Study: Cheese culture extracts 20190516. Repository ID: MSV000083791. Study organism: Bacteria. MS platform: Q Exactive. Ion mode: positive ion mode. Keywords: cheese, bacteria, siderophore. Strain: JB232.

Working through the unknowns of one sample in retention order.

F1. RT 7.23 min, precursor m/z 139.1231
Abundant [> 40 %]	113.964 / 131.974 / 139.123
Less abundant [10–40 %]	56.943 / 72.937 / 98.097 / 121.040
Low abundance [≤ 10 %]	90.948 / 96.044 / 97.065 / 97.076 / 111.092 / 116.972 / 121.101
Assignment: Best ion formula, uncertain: C8H15N2+. This spectrum alone may not be enough to confirm it. Some main peaks are unassigned, so the spectrum may be mixed.

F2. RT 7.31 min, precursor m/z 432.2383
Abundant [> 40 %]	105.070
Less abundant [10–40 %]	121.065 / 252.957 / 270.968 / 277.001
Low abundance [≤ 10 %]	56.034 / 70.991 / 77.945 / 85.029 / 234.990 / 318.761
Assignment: Likely formula C24H30O6 ([M+NH4]+, ion C24H34NO6+). Estimated probability 0.87.
Peak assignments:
m/z 121.065 C8H9O+
m/z 105.070 C8H9+
m/z 85.029 C4H5O2+
Ranked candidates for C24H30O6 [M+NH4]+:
0.15 Cc1ccc(C2OC3COC(c4ccc(C(C)C)cc4)OC3C(C(O)CO)O2)cc1 (in silico)
0.03 Cc1cccc(C2OC3COC(c4cccc(C)c4C)OC3C(C(O)CO)O2)c1C
0.82 none of these

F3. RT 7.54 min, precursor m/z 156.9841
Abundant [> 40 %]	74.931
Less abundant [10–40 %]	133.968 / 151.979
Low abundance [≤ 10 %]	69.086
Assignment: Reads as inorganic or metal-containing ion. Estimated probability 0.80.
